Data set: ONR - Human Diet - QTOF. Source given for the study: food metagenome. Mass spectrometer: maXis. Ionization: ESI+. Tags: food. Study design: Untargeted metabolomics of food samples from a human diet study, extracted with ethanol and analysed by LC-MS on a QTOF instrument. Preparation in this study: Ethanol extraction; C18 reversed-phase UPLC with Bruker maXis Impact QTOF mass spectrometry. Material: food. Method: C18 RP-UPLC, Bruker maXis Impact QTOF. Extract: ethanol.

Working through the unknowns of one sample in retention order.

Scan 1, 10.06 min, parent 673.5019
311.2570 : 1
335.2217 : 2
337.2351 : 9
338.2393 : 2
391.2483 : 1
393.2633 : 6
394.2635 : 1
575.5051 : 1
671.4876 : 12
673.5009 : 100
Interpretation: Ion formula probably C39H70NaO7+. Estimated probability 0.78.
Peak formulas, by exact mass: m/z 311.2570 C17H36NaO3+; m/z 337.2351 C18H34NaO4+; m/z 673.5009 precursor

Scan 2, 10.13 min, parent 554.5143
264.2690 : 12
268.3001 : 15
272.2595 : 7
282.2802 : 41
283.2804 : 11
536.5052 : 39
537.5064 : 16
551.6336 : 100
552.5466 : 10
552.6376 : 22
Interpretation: Ion formula C34H68NO4+; adduct and structure open. Much of the strong signal is not assigned to this ion.

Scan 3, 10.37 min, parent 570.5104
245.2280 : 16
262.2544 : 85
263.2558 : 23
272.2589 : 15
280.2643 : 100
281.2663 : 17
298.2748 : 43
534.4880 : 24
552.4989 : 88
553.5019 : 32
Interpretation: Ion C34H68NO5+, likely [M+H]+ of C34H67NO5; structure open. Estimated probability 0.99.
Peak formulas, by exact mass: m/z 245.2280 C18H29+; m/z 262.2544 C18H32N+; m/z 272.2589 C16H34NO2+; m/z 280.2643 C18H34NO+; m/z 298.2748 C18H36NO2+; m/z 534.4880 C34H64NO3+ (loss of 2 H2O); m/z 552.4989 C34H66NO4+ (loss of H2O)

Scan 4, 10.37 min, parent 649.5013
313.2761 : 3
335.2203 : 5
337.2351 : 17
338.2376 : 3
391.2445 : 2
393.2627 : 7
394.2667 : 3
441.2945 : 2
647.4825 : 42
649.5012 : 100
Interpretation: Ion formula C37H70NaO7+; adduct and structure open. A better scan would help confirm this.

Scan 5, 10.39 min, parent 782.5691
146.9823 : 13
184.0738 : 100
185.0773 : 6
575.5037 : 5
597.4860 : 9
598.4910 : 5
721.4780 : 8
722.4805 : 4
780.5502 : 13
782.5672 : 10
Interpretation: Ion formula probably C44H81NO8P+. Estimated probability 0.70.
Peak formulas, by exact mass: m/z 184.0738 C5H15NO4P+; m/z 575.5037 C37H67O4+; m/z 597.4860 C32H70O7P+ (loss of C12H11NO); m/z 782.5672 precursor

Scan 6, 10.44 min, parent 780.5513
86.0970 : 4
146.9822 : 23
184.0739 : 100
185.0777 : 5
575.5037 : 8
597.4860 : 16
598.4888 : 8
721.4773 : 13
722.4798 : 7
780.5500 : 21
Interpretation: Ion formula probably C42H80NNaO8P+. Likely class: Glycerophospholipids. Estimated probability 0.62.
Peak formulas, by exact mass: m/z 146.9822 C2H5NaO4P+; m/z 721.4773 C39H71NaO8P+ (loss of C3H9N); m/z 722.4798 C38H70NNaO8P+ (loss of C4H10); m/z 780.5500 precursor

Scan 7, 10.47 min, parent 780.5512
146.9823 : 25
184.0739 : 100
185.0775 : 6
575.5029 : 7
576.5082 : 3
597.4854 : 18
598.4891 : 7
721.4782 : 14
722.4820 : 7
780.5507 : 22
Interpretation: Ion formula probably C42H80NNaO8P+. Estimated probability 0.62.
Peak formulas, by exact mass: m/z 146.9823 C2H5NaO4P+; m/z 721.4782 C39H71NaO8P+ (loss of C3H9N); m/z 780.5507 precursor

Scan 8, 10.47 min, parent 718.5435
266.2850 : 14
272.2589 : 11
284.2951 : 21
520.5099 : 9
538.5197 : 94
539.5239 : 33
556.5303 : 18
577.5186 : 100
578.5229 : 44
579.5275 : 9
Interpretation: Ion formula probably C39H77NO8P+. Likely class: Glycerophospholipids. A better scan would help confirm this. Estimated probability 0.87.
Peak formulas, by exact mass: m/z 266.2850 C18H36N+; m/z 272.2589 C16H34NO2+; m/z 284.2951 C18H38NO+; m/z 520.5099 C34H66NO2+ (loss of C5H11O6P); m/z 538.5197 C34H68NO3+ (loss of C5H9O5P); m/z 556.5303 C34H70NO4+ (loss of C5H7O4P); m/z 577.5186 C37H69O4+ (loss of C2H8NO4P)

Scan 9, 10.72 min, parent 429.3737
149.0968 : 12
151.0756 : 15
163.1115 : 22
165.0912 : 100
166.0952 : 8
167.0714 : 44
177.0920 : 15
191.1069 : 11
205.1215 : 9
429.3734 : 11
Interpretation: Ion formula probably C29H49O2+. Estimated probability 0.58.
Peak formulas, by exact mass: m/z 149.0968 C10H13O+; m/z 151.0756 C9H11O2+; m/z 163.1115 C11H15O+; m/z 165.0912 C10H13O2+; m/z 177.0920 C11H13O2+; m/z 191.1069 C12H15O2+; m/z 429.3734 precursor
Possible structures (probability): Cc1c(C)c2c(c(C)c1O)C=CC(C)(CCCC(C)CCCC(C)CCCC(C)C)O2 as [M+H]+: 0.30; Tocopherylquinone, CC1=C(C)C(=O)C(CCC(C)(O)CCCC(C)CCCC(C)CCCC(C)C)=C(C)C1=O as [M+H-H2O]+: 0.07; something else: 0.63

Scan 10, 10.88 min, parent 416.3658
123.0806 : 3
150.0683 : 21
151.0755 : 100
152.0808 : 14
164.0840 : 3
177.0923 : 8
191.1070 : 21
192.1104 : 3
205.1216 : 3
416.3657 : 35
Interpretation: Candidate ion formulas, none certain: C24H51NO2P+ (68% of fragment height).

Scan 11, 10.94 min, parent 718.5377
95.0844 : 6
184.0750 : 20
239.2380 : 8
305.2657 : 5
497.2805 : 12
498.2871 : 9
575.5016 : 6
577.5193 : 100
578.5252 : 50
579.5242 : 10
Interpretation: Ion formula C39H77NO8P+; adduct and structure open. A better scan would help confirm this. Estimated probability 0.92.
Peak formulas, by exact mass: m/z 184.0750 C5H15NO4P+; m/z 239.2380 C16H31O+; m/z 577.5193 C37H69O4+ (loss of C2H8NO4P)

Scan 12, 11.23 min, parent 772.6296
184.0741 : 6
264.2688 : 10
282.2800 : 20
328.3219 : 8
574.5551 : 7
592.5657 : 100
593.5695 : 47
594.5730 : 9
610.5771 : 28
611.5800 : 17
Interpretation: Ion C44H86NO9+, likely [M+H]+ of C44H85NO9; structure open. Estimated probability 0.99.
Peak formulas, by exact mass: m/z 264.2688 C18H34N+; m/z 282.2800 C18H36NO+; m/z 328.3219 C20H42NO2+; m/z 574.5551 C38H72NO2+ (loss of C6H14O7); m/z 592.5657 C38H74NO3+ (loss of C6H12O6); m/z 610.5771 C38H76NO4+ (loss of C6H10O5); m/z 611.5800 C42H75O2+ (loss of C2H11NO7)

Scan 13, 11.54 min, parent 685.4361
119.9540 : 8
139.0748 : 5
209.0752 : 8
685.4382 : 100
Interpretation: Ion formula C42H63NaO4P+; adduct and structure open. This ion alone may not settle the call.

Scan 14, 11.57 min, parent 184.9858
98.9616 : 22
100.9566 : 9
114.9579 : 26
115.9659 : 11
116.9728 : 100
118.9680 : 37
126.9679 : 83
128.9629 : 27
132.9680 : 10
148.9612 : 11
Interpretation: Reads as inorganic or metal-containing ion. Estimated probability 0.80.

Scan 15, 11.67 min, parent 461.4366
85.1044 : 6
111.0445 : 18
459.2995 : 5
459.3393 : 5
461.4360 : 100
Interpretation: Ion formula probably C31H57O2+. Estimated probability 0.64.
Peak formulas, by exact mass: m/z 111.0445 C6H7O2+; m/z 461.4360 precursor
Possible structures for C31H56O2 [M+H]+ (probability): 3-pentacosoxyphenol, CCCCCCCCCCCCCCCCCCCCCCCCCOc1cccc(O)c1: 0.36; something else: 0.64

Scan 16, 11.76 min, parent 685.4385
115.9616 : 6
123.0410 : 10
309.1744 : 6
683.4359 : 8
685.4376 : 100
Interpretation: Ion formula probably C42H63NaO4P+. This ion alone may not settle the call.

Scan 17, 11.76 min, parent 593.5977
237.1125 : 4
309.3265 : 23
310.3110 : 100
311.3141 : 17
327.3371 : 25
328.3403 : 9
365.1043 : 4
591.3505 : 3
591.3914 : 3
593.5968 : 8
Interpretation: [M+H]+ of C38H76N2O2; probably CCCCCCCCCCCCCCCCCC(=O)NCCNC(=O)CCCCCCCCCCCCCCCCC or a near isomer. Estimated probability 0.75.
Peak formulas, by exact mass: m/z 309.3265 C20H41N2+; m/z 310.3110 C20H40NO+; m/z 327.3371 C20H43N2O+; m/z 593.5968 precursor
Possible structures for C38H76N2O2 [M+H]+ (probability): CCCCCCCCCCCCCCCCCC(=O)NCCNC(=O)CCCCCCCCCCCCCCCCC: 0.75; something else: 0.25

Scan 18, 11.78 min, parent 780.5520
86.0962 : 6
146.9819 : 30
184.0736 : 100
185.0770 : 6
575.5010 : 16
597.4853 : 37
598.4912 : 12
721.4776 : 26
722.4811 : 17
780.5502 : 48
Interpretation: Ion formula probably C42H80NNaO8P+. Estimated probability 0.62.
Peak formulas, by exact mass: m/z 86.0962 C5H12N+; m/z 146.9819 C2H5NaO4P+; m/z 575.5010 C35H68NaO4+; m/z 721.4776 C39H71NaO8P+ (loss of C3H9N); m/z 780.5502 precursor

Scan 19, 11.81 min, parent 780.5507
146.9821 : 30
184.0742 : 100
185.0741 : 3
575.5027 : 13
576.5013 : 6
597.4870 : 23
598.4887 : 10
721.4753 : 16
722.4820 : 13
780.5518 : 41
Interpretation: Ion formula probably C42H80NNaO8P+. Likely class: Glycerophospholipids. Estimated probability 0.62.
Peak formulas, by exact mass: m/z 146.9821 C2H5NaO4P+; m/z 780.5518 precursor

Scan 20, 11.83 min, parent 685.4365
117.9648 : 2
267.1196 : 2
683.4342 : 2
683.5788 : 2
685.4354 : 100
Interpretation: Ion formula C42H63NaO4P+; adduct and structure open. This ion alone may not settle the call.

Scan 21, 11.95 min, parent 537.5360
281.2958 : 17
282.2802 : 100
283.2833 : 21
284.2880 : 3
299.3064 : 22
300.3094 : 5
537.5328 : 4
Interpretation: [M+H]+ of C34H68N2O2; a weak lead is N-[2-(hexadecanoylamino)ethyl]hexadecanamide, CCCCCCCCCCCCCCCC(=O)NCCNC(=O)CCCCCCCCCCCCCCC or something close to it. Estimated probability 0.68.
Peak formulas, by exact mass: m/z 281.2958 C18H37N2+; m/z 282.2802 C18H36NO+; m/z 299.3064 C18H39N2O+; m/z 537.5328 precursor
Possible structures for C34H68N2O2 [M+H]+ (probability): N-[2-(hexadecanoylamino)ethyl]hexadecanamide, CCCCCCCCCCCCCCCC(=O)NCCNC(=O)CCCCCCCCCCCCCCC: 0.68; something else: 0.32

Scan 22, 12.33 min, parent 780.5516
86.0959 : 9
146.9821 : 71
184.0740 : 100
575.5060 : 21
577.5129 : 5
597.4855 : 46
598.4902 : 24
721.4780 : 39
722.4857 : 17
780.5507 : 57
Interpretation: Ion formula probably C42H80NNaO8P+. Estimated probability 0.62.
Peak formulas, by exact mass: m/z 86.0959 C5H12N+; m/z 146.9821 C2H5NaO4P+; m/z 721.4780 C39H71NaO8P+ (loss of C3H9N); m/z 722.4857 C39H72NaO8P+•; m/z 780.5507 precursor

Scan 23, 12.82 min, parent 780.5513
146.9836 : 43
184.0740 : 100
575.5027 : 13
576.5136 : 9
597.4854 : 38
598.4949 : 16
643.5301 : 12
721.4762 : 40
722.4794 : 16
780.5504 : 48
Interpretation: Ion formula probably C42H80NNaO8P+. Estimated probability 0.62.

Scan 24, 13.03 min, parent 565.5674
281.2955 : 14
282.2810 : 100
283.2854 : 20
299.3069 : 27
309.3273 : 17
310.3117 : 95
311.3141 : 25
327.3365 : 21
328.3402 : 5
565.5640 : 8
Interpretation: [M+H]+ of C36H72N2O2; a weak lead is N-[2-(hexadecanoylamino)ethyl]octadecanamide, CCCCCCCCCCCCCCCCCC(=O)NCCNC(=O)CCCCCCCCCCCCCCC or something close to it. Estimated probability 0.52.
Peak formulas, by exact mass: m/z 281.2955 C18H37N2+; m/z 282.2810 C18H36NO+; m/z 299.3069 C18H39N2O+; m/z 309.3273 C20H41N2+; m/z 310.3117 C20H40NO+; m/z 327.3365 C20H43N2O+; m/z 565.5640 precursor
Possible structures for C36H72N2O2 [M+H]+ (probability): N-[2-(hexadecanoylamino)ethyl]octadecanamide, CCCCCCCCCCCCCCCCCC(=O)NCCNC(=O)CCCCCCCCCCCCCCC: 0.43; something else: 0.57

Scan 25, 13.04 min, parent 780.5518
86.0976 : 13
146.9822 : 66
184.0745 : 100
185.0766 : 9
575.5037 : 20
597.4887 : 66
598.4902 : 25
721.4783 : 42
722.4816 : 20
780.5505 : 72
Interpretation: Ion formula probably C42H80NNaO8P+. Estimated probability 0.62.
Peak formulas, by exact mass: m/z 86.0976 C5H12N+; m/z 146.9822 C2H5NaO4P+; m/z 721.4783 C39H71NaO8P+ (loss of C3H9N); m/z 780.5505 precursor

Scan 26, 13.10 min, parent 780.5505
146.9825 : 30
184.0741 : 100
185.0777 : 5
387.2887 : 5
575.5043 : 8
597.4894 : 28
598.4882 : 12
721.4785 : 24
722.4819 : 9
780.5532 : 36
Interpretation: Ion formula probably C42H80NNaO8P+. Estimated probability 0.62.
Peak formulas, by exact mass: m/z 146.9825 C2H5NaO4P+; m/z 721.4785 C39H71NaO8P+ (loss of C3H9N); m/z 780.5532 precursor

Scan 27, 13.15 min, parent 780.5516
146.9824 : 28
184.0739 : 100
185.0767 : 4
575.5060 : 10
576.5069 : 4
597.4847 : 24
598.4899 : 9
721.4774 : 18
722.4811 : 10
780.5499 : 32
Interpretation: Ion formula probably C42H80NNaO8P+. Estimated probability 0.62.
Peak formulas, by exact mass: m/z 146.9824 C2H5NaO4P+; m/z 721.4774 C39H71NaO8P+ (loss of C3H9N); m/z 780.5499 precursor

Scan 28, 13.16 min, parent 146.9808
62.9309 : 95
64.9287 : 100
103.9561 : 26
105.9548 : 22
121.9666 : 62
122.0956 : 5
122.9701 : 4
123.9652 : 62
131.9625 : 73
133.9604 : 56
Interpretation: Reads as inorganic or metal-containing ion. Estimated probability 0.80.

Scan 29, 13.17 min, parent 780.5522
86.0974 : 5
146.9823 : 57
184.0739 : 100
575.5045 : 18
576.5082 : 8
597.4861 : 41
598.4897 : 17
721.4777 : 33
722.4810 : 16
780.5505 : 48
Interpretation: Ion formula probably C42H80NNaO8P+. Likely class: Glycerophospholipids. Estimated probability 0.62.
Peak formulas, by exact mass: m/z 86.0974 C5H12N+; m/z 146.9823 C2H5NaO4P+; m/z 721.4777 C39H71NaO8P+ (loss of C3H9N); m/z 780.5505 precursor

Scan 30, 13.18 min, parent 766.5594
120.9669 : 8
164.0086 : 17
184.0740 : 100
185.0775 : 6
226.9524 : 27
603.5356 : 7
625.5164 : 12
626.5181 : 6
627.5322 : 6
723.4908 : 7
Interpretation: Ion formula probably C40H81NO10P+. Likely class: Glycerophospholipids. This ion alone may not settle the call. Estimated probability 0.71.
Peak formulas, by exact mass: m/z 184.0740 C5H15NO4P+; m/z 603.5356 C39H71O4+ (loss of CH10NO6P); m/z 625.5164 C34H74O7P+ (loss of C6H7NO3)
